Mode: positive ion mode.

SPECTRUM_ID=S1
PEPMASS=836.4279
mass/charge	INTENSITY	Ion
119.0855	35	C9H11+
133.0826	52
167.0855	26	C13H11+
171.1181	38
199.1513	26
279.2124	100
280.2143	26
339.2347	91	C16H35O7+
399.2491	36	C25H35O4+
759.3854	67	C33H61NO18+•
760.3848	65	C37H60O16+•
761.3904	30
781.3654	57	C35H59NO18+•
836.4186	66
ID: Best ion formula, uncertain: C39H66NO18+. A better scan would help confirm this. RT = 361 s

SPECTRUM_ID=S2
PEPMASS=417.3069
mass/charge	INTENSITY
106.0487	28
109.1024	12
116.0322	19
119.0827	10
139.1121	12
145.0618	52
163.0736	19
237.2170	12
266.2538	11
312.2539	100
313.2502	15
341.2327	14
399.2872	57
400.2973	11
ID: By mass alone: 106.0487 C3H8NO3+. RT = 338 s

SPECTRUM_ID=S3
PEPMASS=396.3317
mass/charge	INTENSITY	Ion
85.1037	5
89.0604	24
133.0847	19
177.1153	8
239.1049	4
239.1475	40	C10H23O6+
273.2444	6
296.2940	21	C19H38NO+
379.2545	6
379.3033	100	C20H43O6+
380.3104	12
396.3325	11	C20H46NO6+ precursor
ID: Composition C20H46NO6+; not identified further. A better scan would help confirm this. RT = 353 s

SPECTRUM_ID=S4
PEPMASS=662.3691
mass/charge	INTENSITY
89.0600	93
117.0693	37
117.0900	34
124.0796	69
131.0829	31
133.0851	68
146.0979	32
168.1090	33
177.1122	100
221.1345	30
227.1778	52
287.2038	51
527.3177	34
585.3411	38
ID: By mass alone: 117.0693 C9H9+, 89.0600 C4H9O2+. Often a marker: 89.0600 (polyethylene glycol unit); isomers are possible. RT = 338 s

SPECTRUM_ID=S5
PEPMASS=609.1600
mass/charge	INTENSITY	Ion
87.0425	24
89.0594	80	C4H9O2+
102.0669	35
124.0782	21
133.0860	100
146.0969	39
163.0369	26
177.1120	77
199.1219	35
207.0616	25
221.1378	20
371.2188	18
399.1031	27	C21H19O8+
429.1168	22	C22H21O9+
ID: Ion C31H29O13+, likely [M+H]+ of C31H28O13; structure open. A better scan would help confirm this. RT = 339 s

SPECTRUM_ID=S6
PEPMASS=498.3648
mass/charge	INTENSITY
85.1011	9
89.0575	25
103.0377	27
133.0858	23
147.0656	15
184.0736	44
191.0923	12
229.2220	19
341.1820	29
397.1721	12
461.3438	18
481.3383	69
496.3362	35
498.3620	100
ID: Losses from the precursor: NH3 to 481.3383. By mass alone: 103.0377 C4H7O3+, 85.1011 C6H13+. RT = 354 s

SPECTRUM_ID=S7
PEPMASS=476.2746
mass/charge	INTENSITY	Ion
120.9661	19
144.0639	7	C6H10NO3+
149.1367	6
165.0914	12
195.0034	17
211.2063	6
313.2716	15	C19H37O3+
415.2193	10	C19H37NaO6P+
416.2301	7
433.2322	72	C19H39NaO7P+
434.2358	17
456.2194	9
472.1789	6
476.2727	100	C21H44NNaO7P+ precursor
ID: Tentatively the lipid LPE 16:0 (C21H44NO7P, [M+Na]+). RT = 347 s

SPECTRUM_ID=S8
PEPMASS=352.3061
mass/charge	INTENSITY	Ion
85.1014	11	C6H13+
89.0589	23
133.0849	31
177.1097	8
187.0429	6
187.0793	5
195.1223	100	C8H19O5+
197.1261	4
225.0771	4
251.1763	6
292.2002	5
335.2347	4
335.2751	65
336.2868	11
ID: Best ion formula, uncertain: C18H42NO5+. Another ion of the same compound would help confirm this. RT = 351 s

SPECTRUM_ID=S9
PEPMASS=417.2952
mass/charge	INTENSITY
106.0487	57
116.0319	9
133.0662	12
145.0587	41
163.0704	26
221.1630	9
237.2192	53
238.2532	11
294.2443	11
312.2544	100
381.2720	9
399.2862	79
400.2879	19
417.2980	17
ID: Best ion formula, uncertain: C21H41N2O6+. A better scan would help confirm this. RT = 337 s

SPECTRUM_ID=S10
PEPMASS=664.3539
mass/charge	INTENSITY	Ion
89.0589	35	C4H9O2+
102.0666	31
133.0857	38
171.1145	18
185.1318	14	C14H17+
227.1794	100	C17H23+
228.1837	29
287.1993	20	C19H27O2+
347.2230	19	C24H29NO+•
549.2687	26	C29H41O10+
587.3054	66	C29H47O12+
588.3157	27
661.4141	44
664.3529	18	C31H54NO14+ precursor
ID: Best ion formula, uncertain: C31H54NO14+. RT = 344 s

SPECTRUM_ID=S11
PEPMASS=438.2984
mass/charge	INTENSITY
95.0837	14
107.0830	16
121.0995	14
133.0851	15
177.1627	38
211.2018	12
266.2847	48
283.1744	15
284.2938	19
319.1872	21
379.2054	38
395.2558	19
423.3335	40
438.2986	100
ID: Composition C21H45NO6P+; not identified further. A better scan would help confirm this. RT = 356 s

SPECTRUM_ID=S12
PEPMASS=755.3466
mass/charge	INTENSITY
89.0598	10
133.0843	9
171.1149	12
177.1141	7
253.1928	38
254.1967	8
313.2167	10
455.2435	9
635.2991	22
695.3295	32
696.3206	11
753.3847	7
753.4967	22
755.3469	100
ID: Best ion formula, uncertain: C35H56NaO16+. This spectrum alone may not be enough to confirm it. RT = 354 s

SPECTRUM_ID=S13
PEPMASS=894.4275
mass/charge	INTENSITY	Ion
133.0878	56
145.1031	49
169.0958	34
194.1086	36	C15H14+•
208.1179	35	C8H18NO5+
277.1933	100	C21H25+
337.2186	59	C16H33O7+
397.2329	92	C25H33O4+
455.2841	34	C21H43O10+
457.2607	71	C20H41O11+
817.4233	37
818.3913	44	C39H62O18+•
837.4031	36	C39H65O19+
892.4579	51
ID: Best ion formula, uncertain: C41H68NO20+. Another ion of the same compound would help confirm this. RT = 343 s

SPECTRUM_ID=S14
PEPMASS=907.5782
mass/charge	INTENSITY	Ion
131.0862	8
141.0530	8	C7H9O3+
167.0844	8
211.1997	7
228.1063	7
313.2737	54
352.2408	7
436.2890	20
454.2937	100	C28H40NO4+
455.2895	10
456.3085	14
493.2743	6
607.3217	6
825.5651	7
ID: Best ion formula, uncertain: C42H89N2O14P2+. RT = 348 s

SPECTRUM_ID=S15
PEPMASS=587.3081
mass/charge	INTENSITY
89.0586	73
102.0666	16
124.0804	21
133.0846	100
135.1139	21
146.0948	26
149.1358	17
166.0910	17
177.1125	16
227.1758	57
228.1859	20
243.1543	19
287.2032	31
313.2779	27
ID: Best ion formula, uncertain: C29H47O12+. A better scan would help confirm this. RT = 345 s

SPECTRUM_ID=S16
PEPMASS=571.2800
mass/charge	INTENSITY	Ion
89.0603	11
133.0868	34
177.1117	14
192.1038	9
201.0584	8
225.0518	17
310.1415	9	C19H20NO3+
338.1407	13	C23H18N2O+•
373.1049	12	C23H17O5+
401.0982	9	C24H17O6+
486.1904	100	C29H28NO6+
487.2005	15	C32H27N2O3+
523.8445	10
571.2798	16	C34H39N2O6+ precursor
ID: [M+H]+ of C34H38N2O6; a weak lead is O=C(C1C=CC(c2ccc3c(c2)OCO3)C(C=Cc2ccc3c(c2)OCO3)C1C(=O)N1CCCCC1)N1CCCCC1 or something close to it. Likely class: Benzodioxoles. A better scan would help confirm this. RT = 360 s.
Candidates for C34H38N2O6 [M+H]+, with the chance of each: O=C(C1C=CC(c2ccc3c(c2)OCO3)C(C=Cc2ccc3c(c2)OCO3)C1C(=O)N1CCCCC1)N1CCCCC1, p=0.23; O=C(C1C=CC(c2ccc3c(c2)OCO3)C(C(=O)N2CCCCC2)C1C=Cc1ccc2c(c1)OCO2)N1CCCCC1, p=0.10; Pipercyclobutanamide A(rel), O=C(C=CC1C(C=Cc2ccc3c(c2)OCO3)C(C(=O)N2CCCCC2)C1c1ccc2c(c1)OCO2)N1CCCCC1, p=0.04; O=C(C=CC1C(c2ccc3c(c2)OCO3)C=CC(C(=O)N2CCCCC2)C1c1ccc2c(c1)OCO2)N1CCCCC1, p=0.04; not listed, p=0.59

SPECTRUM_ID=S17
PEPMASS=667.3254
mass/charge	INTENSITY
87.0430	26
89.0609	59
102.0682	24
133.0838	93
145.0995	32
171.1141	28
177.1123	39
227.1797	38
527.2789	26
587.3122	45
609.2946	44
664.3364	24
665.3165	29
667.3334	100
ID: By mass alone: 87.0430 C4H7O2+. RT = 338 s

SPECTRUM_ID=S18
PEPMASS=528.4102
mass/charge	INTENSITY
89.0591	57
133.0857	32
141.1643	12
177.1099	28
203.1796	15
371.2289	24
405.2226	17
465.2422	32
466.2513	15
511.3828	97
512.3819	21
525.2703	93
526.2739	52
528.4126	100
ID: Losses from the precursor: NH3 to 511.3828. By mass alone: 89.0591 C4H9O2+. Often a marker: 89.0591 (polyethylene glycol unit); isomers are possible. RT = 353 s

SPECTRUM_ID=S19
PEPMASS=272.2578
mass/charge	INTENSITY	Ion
86.0617	4
87.0441	5	C4H7O2+
212.2001	5	C13H26NO+
212.2377	15
226.2155	9	C14H28NO+
230.2457	83	C14H32NO+
231.2508	12
244.2312	6
254.2144	5
254.2473	20	C16H32NO+
272.2572	100	C16H34NO2+ precursor
ID: Best ion formula, uncertain: C16H34NO2+. A better scan would help confirm this. RT = 358 s

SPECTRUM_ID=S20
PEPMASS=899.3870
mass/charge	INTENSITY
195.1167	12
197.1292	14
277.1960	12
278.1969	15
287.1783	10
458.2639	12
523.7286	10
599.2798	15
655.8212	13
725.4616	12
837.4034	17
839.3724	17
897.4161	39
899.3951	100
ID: No annotation. RT = 343 s

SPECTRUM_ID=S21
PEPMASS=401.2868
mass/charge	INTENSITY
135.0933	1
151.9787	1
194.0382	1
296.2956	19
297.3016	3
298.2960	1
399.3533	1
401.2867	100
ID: Composition C20H42NaO6+; not identified further. Another ion of the same compound would help confirm this. RT = 353 s

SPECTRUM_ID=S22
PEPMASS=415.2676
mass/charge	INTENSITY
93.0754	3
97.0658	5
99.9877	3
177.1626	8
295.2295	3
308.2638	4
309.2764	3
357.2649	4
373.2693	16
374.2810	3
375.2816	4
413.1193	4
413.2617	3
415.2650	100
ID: No confident match or formula. RT = 355 s

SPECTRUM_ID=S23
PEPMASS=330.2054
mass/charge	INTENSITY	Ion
95.0848	5	C7H11+
98.0600	7	C5H8NO+
111.1172	7	C8H15+
135.0434	60	C8H7O2+
140.1062	4	C8H14NO+
149.0635	5
159.0533	5
161.0593	4	C10H9O2+
169.1609	4
193.1945	5	C14H25+
208.1667	8
310.2076	4
313.2225	6
330.2058	100	C20H28NO3+ precursor
ID: Ion C20H28NO3+, likely [M+H]+ of C20H27NO3; structure open. Likely class: Benzodioxoles. RT = 345 s.
Candidates for C20H27NO3 [M+H]+, with the chance of each: Piperamide-C9:1, O=C(CCCCCCC=Cc1ccc2c(c1)OCO2)N1CCCC1, p=0.29; CC(C)CNC(=O)CCC=CCCC=Cc1ccc2c(c1)OCO2 (in silico), p=0.03; not listed, p=0.68

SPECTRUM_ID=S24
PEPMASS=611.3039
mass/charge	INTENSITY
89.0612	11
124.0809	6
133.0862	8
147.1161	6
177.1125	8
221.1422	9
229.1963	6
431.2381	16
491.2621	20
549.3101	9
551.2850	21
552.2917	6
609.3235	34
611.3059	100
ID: Losses from the precursor: C6H12O6 to 431.2381. By mass alone: 147.1161 C11H15+. RT = 357 s

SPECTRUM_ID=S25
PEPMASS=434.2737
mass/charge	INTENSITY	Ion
93.0688	27	C7H9+
121.1005	51	C9H13+
133.0651	35	C9H9O+
133.1001	21
135.1169	33	C10H15+
149.1306	31
177.1640	100	C13H21+
217.1945	39	C16H25+
235.2022	26
295.2264	24	C18H31O3+
297.2056	68	C17H29O4+
355.2457	34	C20H35O5+
356.2583	22
357.2285	75
ID: Composition C21H40NO8+; not identified further. A better scan would help confirm this. RT = 340 s

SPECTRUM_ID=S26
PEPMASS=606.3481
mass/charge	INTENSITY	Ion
89.0600	52	C4H9O2+
119.0851	25	C9H11+
133.0854	60
145.1004	34	C11H13+
147.1178	33
173.1326	24	C13H17+
229.1950	45	C17H25+
230.1949	31
243.1463	25
289.2163	55	C19H29O2+
469.2794	54
529.2990	100	C27H45O10+
603.4104	87
604.4139	27
ID: Best ion formula, uncertain: C29H52NO12+. RT = 359 s

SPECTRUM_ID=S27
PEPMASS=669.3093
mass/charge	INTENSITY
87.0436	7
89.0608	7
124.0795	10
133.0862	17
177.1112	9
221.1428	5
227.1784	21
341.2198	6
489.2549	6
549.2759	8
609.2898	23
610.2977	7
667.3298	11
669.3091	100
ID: Best ion formula, uncertain: C31H50NaO14+. A better scan would help confirm this. RT = 347 s

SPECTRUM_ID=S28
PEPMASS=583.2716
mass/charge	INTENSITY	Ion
89.0599	13	C4H9O2+
124.0801	4
133.0870	5
145.1014	5	C11H13+
177.1122	6
199.1674	5	C12H23O2+
201.1616	13
202.1672	5
403.2107	4
463.2352	6
523.2587	11
524.2535	6	C25H41NaO10+•
581.2935	9
583.2727	100	C27H44NaO12+ precursor
ID: Best ion formula, uncertain: C27H44NaO12+. A better scan would help confirm this. RT = 336 s

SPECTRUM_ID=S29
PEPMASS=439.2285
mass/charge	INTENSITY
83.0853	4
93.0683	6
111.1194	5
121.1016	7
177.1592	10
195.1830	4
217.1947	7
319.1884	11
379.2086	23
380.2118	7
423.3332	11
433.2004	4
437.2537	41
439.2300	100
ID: Best ion formula, uncertain: C21H36NaO8+. A better scan would help confirm this. RT = 340 s

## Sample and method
Sample origin: Homo sapiens
Acquired on: maXis impact HD
Material: stool (fecal swab)
Extract: 90% ethanol-water
Method: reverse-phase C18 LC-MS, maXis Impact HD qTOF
Project: American Gut Phase 1 - Metabolomics
Keywords: human, stool, fecal, metabolome
